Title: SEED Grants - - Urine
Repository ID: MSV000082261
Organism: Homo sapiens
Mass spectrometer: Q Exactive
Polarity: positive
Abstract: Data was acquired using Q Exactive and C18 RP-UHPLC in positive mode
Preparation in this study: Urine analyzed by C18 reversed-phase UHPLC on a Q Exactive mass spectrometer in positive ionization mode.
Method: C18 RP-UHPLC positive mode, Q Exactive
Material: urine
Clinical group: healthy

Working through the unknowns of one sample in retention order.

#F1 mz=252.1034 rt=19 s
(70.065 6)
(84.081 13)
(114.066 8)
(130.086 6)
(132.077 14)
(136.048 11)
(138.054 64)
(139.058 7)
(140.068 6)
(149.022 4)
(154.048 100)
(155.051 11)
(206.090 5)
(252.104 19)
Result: Small ions: 130.086 C6H12NO2+, 70.065 C4H8N+.

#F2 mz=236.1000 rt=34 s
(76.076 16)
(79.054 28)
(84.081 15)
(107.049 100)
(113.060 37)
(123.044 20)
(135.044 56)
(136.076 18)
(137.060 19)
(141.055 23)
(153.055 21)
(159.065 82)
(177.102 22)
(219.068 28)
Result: Small ions: 153.055 C8H9O3+, 141.055 C7H9O3+, 136.076 C8H10NO+, 123.044 C7H7O2+, 113.060 C6H9O2+, 107.049 C7H7O+, 84.081 C5H10N+, 79.054 C6H7+, 76.076 C3H10NO+.

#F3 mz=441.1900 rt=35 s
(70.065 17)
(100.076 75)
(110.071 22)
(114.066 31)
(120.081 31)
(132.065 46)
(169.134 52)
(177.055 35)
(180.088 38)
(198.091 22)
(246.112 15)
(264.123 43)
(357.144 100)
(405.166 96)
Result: Small ions: 169.134 C9H17N2O+, 132.065 C5H10NO3+, 120.081 C8H10N+, 114.066 C4H8N3O+, 100.076 C5H10NO+, 70.065 C4H8N+.
